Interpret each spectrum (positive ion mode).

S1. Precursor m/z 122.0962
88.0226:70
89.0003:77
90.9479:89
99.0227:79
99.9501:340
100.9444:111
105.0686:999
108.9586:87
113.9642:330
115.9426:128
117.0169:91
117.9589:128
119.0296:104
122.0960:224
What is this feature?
The ion is C8H12N+. A better scan would help confirm this. Observed at 624 s.

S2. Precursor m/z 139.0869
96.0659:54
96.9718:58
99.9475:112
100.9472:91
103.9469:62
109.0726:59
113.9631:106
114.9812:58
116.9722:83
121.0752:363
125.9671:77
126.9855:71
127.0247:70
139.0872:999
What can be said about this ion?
Ion C7H11N2O+, likely [M+H]+ of C7H10N2O; structure open. Observed at 624 s.

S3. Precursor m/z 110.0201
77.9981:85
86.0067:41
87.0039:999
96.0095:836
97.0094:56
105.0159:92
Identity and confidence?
Likely magnesium adduct ion: MgC2H7O2Na+. A better scan would help confirm this. Estimated probability 0.78. Observed at 624 s.

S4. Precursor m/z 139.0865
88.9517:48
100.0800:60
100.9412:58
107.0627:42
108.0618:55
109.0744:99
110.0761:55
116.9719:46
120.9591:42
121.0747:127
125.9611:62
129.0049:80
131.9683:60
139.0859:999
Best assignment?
Ion formula probably C7H11N2O+. Observed at 626 s.

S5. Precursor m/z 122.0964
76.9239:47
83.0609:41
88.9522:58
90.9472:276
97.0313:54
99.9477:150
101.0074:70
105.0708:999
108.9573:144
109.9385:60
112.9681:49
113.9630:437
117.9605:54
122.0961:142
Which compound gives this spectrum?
The ion is C8H12N+. Observed at 627 s.

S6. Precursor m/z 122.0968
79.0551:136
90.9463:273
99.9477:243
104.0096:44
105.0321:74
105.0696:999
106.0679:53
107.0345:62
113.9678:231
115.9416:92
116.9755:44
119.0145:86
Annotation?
The ion is C8H12N+. Likely class: Benzene and substituted derivatives. A better scan would help confirm this. Estimated probability 0.96. Observed at 627 s.
Fragment ions: 79.0551: C6H7+; 105.0696: C8H9+

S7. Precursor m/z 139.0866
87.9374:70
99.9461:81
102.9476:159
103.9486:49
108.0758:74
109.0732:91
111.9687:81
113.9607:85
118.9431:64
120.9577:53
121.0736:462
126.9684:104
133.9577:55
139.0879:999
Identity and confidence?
The ion is C7H11N2O+. A better scan would help confirm this. Observed at 628 s.

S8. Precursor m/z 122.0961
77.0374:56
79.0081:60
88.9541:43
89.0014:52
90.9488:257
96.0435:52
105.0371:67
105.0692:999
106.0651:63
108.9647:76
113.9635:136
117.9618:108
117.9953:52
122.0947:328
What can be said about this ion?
The ion is C8H12N+. Likely class: Benzene and substituted derivatives. A better scan would help confirm this. Estimated probability 0.96. Observed at 628 s.
Fragment ions: 105.0692: C8H9+; 106.0651: C7H8N+

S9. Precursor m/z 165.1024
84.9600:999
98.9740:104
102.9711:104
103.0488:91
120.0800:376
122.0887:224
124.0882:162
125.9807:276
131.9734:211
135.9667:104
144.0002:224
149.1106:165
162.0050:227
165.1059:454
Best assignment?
Ion formula probably C9H13N2O+. Much of the strong signal is not assigned to this ion. Observed at 629 s.

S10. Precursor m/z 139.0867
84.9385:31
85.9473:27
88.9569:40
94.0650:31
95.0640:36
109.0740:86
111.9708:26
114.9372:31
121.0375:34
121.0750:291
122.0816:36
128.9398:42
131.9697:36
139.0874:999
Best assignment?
Ion C7H11N2O+, likely [M+H]+ of C7H10N2O; structure open. Observed at 629 s.

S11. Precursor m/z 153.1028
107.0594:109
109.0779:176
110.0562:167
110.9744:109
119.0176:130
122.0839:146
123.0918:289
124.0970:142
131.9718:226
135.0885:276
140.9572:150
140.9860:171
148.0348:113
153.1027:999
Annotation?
Ion formula probably C8H13N2O+. Observed at 629 s.

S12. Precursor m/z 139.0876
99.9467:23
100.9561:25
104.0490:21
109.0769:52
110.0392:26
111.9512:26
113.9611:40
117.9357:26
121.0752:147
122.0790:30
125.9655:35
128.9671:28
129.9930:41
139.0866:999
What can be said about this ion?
The ion is C7H11N2O+. A better scan would help confirm this. Observed at 630 s.

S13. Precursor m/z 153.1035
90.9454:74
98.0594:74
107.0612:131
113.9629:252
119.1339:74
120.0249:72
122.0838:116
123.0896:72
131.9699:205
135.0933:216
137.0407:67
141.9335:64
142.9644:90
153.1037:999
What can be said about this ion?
The ion is C8H13N2O+. A better scan would help confirm this. Observed at 630 s.

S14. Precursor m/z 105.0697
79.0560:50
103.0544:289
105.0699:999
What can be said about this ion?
The ion is C8H9+. Observed at 632 s.

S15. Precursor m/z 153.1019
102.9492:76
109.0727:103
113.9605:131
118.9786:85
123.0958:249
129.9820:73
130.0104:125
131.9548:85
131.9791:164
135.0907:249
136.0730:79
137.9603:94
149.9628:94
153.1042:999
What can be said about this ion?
Losses from the precursor: H2O to 135.0907. Observed at 632 s.

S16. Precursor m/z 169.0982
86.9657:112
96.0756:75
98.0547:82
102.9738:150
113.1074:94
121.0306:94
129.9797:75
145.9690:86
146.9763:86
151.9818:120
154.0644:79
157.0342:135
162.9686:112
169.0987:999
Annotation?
Ion formula probably C8H13N2O2+. A better scan would help confirm this. Observed at 632 s.

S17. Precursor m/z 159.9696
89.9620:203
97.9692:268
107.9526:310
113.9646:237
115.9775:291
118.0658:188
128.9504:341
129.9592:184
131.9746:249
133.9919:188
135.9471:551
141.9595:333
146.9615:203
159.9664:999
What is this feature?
Losses from the precursor: H2O to 141.9595, CO to 131.9746, CH2O to 129.9592, CH2O2 to 113.9646. Observed at 633 s.

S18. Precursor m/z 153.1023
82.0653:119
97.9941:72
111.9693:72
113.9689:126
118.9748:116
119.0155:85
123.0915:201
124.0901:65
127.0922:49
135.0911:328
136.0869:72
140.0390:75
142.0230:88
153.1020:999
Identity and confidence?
Ion C8H13N2O+, likely [M+H]+ of C8H12N2O; structure open. Observed at 634 s.

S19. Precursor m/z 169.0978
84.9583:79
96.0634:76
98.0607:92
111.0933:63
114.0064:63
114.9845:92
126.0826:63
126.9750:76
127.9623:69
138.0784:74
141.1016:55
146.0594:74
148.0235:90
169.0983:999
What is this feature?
Ion C8H13N2O2+, likely [M+H]+ of C8H12N2O2; structure open. Observed at 635 s.

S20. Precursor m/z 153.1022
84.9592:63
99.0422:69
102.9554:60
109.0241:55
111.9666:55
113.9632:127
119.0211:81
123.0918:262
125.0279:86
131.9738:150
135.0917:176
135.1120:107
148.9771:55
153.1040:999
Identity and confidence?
Losses from the precursor: H2O to 135.0917, CH2O to 123.0918. Fragments with one fitting formula: 135.0917 C8H11N2+, 123.0918 C7H11N2+. Observed at 636 s.

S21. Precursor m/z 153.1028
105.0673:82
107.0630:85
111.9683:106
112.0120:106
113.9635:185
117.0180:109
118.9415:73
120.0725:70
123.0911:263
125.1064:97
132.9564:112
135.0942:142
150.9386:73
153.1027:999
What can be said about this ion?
Ion C8H13N2O+, likely [M+H]+ of C8H12N2O; structure open. Observed at 637 s.

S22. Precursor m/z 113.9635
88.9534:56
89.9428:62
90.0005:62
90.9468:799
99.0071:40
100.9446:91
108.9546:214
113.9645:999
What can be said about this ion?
Reads as inorganic or metal-containing ion. Estimated probability 0.80. Observed at 639 s.

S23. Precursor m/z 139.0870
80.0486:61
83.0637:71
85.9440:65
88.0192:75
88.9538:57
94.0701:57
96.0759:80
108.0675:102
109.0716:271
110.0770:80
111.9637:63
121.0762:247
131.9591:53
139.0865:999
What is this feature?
Ion C7H11N2O+, likely [M+H]+ of C7H10N2O; structure open. Observed at 639 s.

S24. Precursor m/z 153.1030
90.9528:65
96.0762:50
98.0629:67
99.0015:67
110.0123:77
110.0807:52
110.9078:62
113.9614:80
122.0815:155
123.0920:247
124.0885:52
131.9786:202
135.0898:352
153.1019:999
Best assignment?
The ion is C8H13N2O+. A better scan would help confirm this. Observed at 639 s.

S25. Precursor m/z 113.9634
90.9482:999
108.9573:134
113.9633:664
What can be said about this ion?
Likely iron adduct ion: FeC2H4NO+. A better scan would help confirm this. Estimated probability 0.89. Observed at 640 s.

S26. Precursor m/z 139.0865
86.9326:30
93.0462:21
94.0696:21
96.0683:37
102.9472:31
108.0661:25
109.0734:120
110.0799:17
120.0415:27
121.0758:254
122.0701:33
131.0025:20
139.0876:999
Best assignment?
Ion C7H11N2O+, likely [M+H]+ of C7H10N2O; structure open. A better scan would help confirm this. Estimated probability 0.90. Observed at 640 s.
Structure candidates for C7H10N2O [M+H]+, most likely first: (2-prop-2-enyl-1H-imidazol-5-yl)methanol, C=CCc1ncc(CO)[nH]1 14%; (5-cyclopropyl-1H-imidazol-2-yl)methanol, OCc1ncc(C2CC2)[nH]1 8%; 3-(2-methyl-1H-imidazol-5-yl)prop-2-en-1-ol, Cc1ncc(C=CCO)[nH]1 7%; [2-(methylamino)-3-pyridinyl]methanol, CNc1ncccc1CO 4%; something else 67%
Fragment ions: 121.0758: C7H9N2+; 139.0876: C7H11N2O+ (precursor)

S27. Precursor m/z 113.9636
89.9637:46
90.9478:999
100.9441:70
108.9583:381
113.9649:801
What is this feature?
Reads as inorganic or metal-containing ion. Estimated probability 0.80. Observed at 641 s.

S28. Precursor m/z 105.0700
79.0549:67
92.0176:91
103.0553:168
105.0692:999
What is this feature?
The ion is C8H9+. Observed at 642 s.

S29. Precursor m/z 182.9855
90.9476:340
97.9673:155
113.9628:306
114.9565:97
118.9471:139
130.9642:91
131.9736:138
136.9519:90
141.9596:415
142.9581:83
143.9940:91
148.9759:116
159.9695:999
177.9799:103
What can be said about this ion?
Reads as inorganic or metal-containing ion. Estimated probability 0.80. Observed at 643 s.

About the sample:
Organism or sample type: Escherichia coli
Instrument: maXis 4G
Preparation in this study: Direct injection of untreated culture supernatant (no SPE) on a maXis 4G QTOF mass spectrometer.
Material: culture supernatant
Method: direct injection, maXis 4G
Setting: American Gut bloom isolates
Extract: untreated, no SPE
Project: AMG Bloom Attack untreated supernatant
Tags: bloom, bacteria, cultures
Accession: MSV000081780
